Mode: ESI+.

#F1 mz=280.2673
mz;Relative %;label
95.0867;13;C7H11+
109.1024;13;C8H13+
114.0927;8;C6H12NO+
123.1182;10;C9H15+
128.1085;7;C7H14NO+
133.1027;7;C10H13+
135.1185;7;C10H15+
147.1184;7;C11H15+
149.1341;8;C11H17+
151.1499;7;C11H19+
161.1343;8;
163.1499;7;C12H19+
221.2289;7;C16H29+ (loss of C2H5NO)
235.2083;12;C16H27O+ (loss of C2H7N)
245.2293;50;C18H29+ (loss of H2O + NH3)
263.2036;46;
263.2400;63;C18H31O+ (loss of NH3)
280.2667;100;C18H34NO+ precursor
-> Tentatively the lipid FA 18:2 amide (C18H33NO, [M+H]+). Estimated probability 0.58. It comes off at 36 s.

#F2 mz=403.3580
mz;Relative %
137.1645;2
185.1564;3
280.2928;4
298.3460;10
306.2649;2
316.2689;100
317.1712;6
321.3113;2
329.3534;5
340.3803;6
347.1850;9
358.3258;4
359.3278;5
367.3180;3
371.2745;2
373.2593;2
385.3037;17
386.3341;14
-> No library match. Candidate ion formulas, none certain: C22H47N2O4+ (score 0.10, explains 3%). Mass differences fit NH3 to 386.3341. It comes off at 57 s.

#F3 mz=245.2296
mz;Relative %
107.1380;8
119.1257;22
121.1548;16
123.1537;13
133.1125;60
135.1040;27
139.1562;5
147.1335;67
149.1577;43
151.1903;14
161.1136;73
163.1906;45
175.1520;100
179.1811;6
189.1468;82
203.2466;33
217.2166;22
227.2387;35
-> Best ion formula, uncertain: C18H29+. A better scan would help confirm this. Much of the strong signal is not assigned to this ion. It comes off at 62 s.

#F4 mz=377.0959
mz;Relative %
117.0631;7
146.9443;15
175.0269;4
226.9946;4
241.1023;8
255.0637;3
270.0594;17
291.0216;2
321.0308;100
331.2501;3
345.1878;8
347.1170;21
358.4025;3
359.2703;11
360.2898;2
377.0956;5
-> Likely calcium adduct ion: CaC17H21O7+. A better scan would help confirm this. Estimated probability 0.76. It comes off at 81 s.

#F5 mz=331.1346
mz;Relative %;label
98.9853;8;H4O4P+
101.0609;6;C5H9O2+
108.0455;2;
175.0173;59;C6H8O4P+
176.9913;1;
181.0280;2;
227.0491;5;C10H12O4P+
231.0804;20;C10H16O4P+
275.0709;18;C11H16O6P+ (loss of C4H8)
331.1341;100;C15H24O6P+ precursor
-> Best ion formula, uncertain: C15H24O6P+. Estimated probability 0.50. It comes off at 82 s.
Chance of each structure for C15H23O6P [M+H]+: CCCCOP(=O)(OCC1(CO)COC1)Oc1ccccc1 (in silico) 15%; none of these 85%

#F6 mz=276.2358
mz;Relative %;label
95.0866;12;C7H11+
107.0867;14;C8H11+
121.1025;15;C9H13+
123.1182;18;C9H15+
135.1183;16;C10H15+
147.1184;17;C11H15+
149.1341;13;C11H17+
161.1342;18;C12H17+
165.1292;11;C11H17O+
177.1657;15;C13H21+ (loss of C5H9NO)
179.1449;35;C12H19O+ (loss of C6H11N)
193.1606;24;C13H21O+ (loss of C5H9N)
231.2131;33;C17H27+ (loss of CH3NO)
241.1975;33;C18H25+ (loss of H2O + NH3)
242.2009;12;
249.2240;100;C17H29O+ (loss of HCN)
259.2084;37;C18H27O+ (loss of NH3)
260.2126;25;
-> Ion formula C18H30NO+; adduct and structure open. A better scan would help confirm this. Estimated probability 0.94. It comes off at 84 s.

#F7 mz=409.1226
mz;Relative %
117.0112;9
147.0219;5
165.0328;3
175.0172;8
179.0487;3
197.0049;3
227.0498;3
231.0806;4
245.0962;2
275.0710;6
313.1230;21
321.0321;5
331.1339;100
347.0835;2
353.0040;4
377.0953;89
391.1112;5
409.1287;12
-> Reads as metal adduct ion. Estimated probability 0.80. It comes off at 85 s.

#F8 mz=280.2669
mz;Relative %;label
95.0866;44;C7H11+
97.1021;17;C7H13+
109.1024;38;C8H13+
114.0927;17;C6H12NO+
121.1024;19;C9H13+
123.1180;29;C9H15+
133.1025;21;C10H13+
135.1182;19;C10H15+
137.1341;14;C10H17+
147.1184;21;C11H15+
149.1340;16;C11H17+
161.1343;17;
163.1498;20;C12H19+
179.1812;14;C13H23+
245.2290;97;C18H29+ (loss of H2O + NH3)
263.2029;24;
263.2397;99;C18H31O+ (loss of NH3)
280.2664;100;C18H34NO+ precursor
-> Likely formula C18H33NO ([M+H]+, ion C18H34NO+). Estimated probability 0.87. It comes off at 106 s.

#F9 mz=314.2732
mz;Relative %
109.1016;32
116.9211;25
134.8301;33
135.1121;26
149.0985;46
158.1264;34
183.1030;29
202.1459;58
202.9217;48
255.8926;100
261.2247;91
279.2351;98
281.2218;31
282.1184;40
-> Best ion formula, uncertain: C18H36NO3+. A better scan would help confirm this. It comes off at 119 s.

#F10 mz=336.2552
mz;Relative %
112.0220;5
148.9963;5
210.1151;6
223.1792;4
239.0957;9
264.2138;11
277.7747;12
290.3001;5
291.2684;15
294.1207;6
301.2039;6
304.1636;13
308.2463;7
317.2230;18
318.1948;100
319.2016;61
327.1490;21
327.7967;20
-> Best ion formula, uncertain: C20H34NO3+. A better scan would help confirm this. Much of the strong signal is not assigned to this ion. It comes off at 129 s.

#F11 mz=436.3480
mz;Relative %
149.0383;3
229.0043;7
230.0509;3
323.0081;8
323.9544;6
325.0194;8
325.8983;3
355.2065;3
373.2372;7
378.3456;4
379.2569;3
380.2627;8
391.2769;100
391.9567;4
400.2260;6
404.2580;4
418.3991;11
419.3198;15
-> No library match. Candidate ion formulas, none certain: C26H46NO4+ (score 0.13, explains 29%). It comes off at 143 s.

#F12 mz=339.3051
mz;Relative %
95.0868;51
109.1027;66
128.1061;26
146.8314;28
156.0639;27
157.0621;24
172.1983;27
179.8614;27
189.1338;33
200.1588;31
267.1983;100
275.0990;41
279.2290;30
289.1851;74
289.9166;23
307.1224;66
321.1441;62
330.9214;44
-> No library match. Formula: undetermined. By mass alone: 109.1027 C8H13+, 95.0868 C7H11+. It comes off at 163 s.

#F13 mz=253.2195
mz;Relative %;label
95.0866;90;C7H11+
97.1020;21;C7H13+
98.9854;57;
109.1024;97;C8H13+
110.0725;30;
123.1182;45;C9H15+
135.0822;25;C9H11O+
137.0969;20;C9H13O+
137.1340;31;C10H17+
138.9940;30;
193.1609;34;C13H21O+ (loss of C3H8O)
207.2134;31;C15H27+ (loss of CH2O2)
217.1979;41;C16H25+ (loss of 2 H2O)
225.0686;22;
229.9260;100;
235.1681;23;
235.2084;38;C16H27O+ (loss of H2O)
236.0846;23;
-> Best ion formula, uncertain: C16H29O2+. Estimated probability 0.56. It comes off at 177 s.

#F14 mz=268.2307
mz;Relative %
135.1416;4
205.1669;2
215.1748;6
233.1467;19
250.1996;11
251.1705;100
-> Ion formula C16H30NO2+; adduct and structure open. A better scan would help confirm this. Much of the strong signal is not assigned to this ion. It comes off at 179 s.

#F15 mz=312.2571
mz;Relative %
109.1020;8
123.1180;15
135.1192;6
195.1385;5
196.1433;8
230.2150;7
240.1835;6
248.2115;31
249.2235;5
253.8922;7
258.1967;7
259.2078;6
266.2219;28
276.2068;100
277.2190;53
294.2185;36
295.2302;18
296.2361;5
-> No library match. Formula: undetermined. Mass differences fit NH3 to 295.2302, H2O + NH3 to 277.2190. By mass alone: 135.1192 C10H15+, 109.1020 C8H13+. It comes off at 199 s.

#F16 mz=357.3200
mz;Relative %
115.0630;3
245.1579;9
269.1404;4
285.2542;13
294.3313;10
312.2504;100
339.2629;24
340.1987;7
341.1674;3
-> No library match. Candidate ion formulas, none certain: C25H41O+ (score 0.11, explains 26%). It comes off at 205 s.

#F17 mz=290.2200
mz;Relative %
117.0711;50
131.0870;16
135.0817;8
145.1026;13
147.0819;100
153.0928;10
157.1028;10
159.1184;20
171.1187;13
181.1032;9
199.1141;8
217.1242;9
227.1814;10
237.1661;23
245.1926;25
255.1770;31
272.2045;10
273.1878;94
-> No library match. Formula: undetermined. It comes off at 228 s.

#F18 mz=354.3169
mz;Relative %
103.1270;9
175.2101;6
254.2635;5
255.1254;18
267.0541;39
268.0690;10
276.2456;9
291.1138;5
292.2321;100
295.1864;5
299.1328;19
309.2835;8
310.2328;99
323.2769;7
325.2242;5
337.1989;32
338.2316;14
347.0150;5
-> Reads as siloxane background ion. A better scan would help confirm this. Estimated probability 0.93. It comes off at 230 s.

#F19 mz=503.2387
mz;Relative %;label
217.0787;13;
281.0502;3;
353.2057;10;C17H29N4O2S+
447.1842;100;C22H29N3O5S+•
448.2063;9;
485.3802;15;
486.3650;4;
-> [M+H]+ of C25H34N4O5S; probably Safotibant, COc1cc(C)c(S(=O)(=O)N(C)CCOCC(=O)N(C)Cc2ccc(C3=NCCN3)cc2)c(C)c1 or a near isomer. Estimated probability 0.76. It comes off at 248 s.
Chance of each structure for C25H34N4O5S [M+H]+: Safotibant, COc1cc(C)c(S(=O)(=O)N(C)CCOCC(=O)N(C)Cc2ccc(C3=NCCN3)cc2)c(C)c1 29%; none of these 71%

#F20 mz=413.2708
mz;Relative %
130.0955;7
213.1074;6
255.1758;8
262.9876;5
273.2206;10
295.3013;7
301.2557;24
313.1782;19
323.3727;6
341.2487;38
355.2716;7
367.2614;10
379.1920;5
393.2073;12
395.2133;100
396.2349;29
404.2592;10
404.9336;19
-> Ion formula C24H38NaO4+; adduct and structure open. A better scan would help confirm this. Much of the strong signal is not assigned to this ion. It comes off at 254 s.

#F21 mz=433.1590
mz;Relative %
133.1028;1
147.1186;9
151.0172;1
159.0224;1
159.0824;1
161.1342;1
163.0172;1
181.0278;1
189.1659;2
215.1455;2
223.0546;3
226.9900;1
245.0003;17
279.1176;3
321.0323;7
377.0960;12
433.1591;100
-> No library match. Formula: undetermined. Mass differences fit C4H8 to 377.0960. By mass alone: 161.1342 C12H17+, 147.1186 C11H15+, 133.1028 C10H13+. It comes off at 267 s.

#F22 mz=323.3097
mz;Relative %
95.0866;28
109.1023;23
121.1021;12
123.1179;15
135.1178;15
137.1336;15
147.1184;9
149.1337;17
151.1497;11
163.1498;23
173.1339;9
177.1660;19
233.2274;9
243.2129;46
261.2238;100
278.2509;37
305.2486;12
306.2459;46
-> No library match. Formula: undetermined. Mass differences fit C2H7N to 278.2509. By mass alone: 163.1498 C12H19+, 123.1179 C9H15+, 121.1021 C9H13+, 109.1023 C8H13+, 95.0866 C7H11+. It comes off at 269 s.

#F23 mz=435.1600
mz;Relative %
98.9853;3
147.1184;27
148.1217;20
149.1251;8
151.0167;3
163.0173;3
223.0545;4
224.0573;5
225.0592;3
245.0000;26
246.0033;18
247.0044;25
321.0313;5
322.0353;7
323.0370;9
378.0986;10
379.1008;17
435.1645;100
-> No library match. Formula: undetermined. By mass alone: 147.1184 C11H15+. It comes off at 307 s.

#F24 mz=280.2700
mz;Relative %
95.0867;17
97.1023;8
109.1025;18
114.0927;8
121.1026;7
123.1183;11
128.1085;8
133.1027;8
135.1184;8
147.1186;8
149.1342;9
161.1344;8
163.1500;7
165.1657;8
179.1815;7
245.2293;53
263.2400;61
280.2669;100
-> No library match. Formula: undetermined. It comes off at 311 s.

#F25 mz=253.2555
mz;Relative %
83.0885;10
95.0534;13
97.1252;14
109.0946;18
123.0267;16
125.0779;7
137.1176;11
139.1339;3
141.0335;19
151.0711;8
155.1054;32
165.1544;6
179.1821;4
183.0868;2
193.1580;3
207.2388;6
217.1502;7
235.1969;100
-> Ion formula C17H33O+; adduct and structure open. A better scan would help confirm this. Much of the strong signal is not assigned to this ion. It comes off at 319 s.

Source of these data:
Organism: Mus musculus
Mass spectrometer: LTQ Orbitrap Velos
Preparation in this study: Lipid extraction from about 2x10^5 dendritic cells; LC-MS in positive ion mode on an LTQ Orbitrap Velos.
Treatment: mock inoculum
Material: dendritic cells
Method: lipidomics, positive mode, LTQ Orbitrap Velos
Time: 4 h
Data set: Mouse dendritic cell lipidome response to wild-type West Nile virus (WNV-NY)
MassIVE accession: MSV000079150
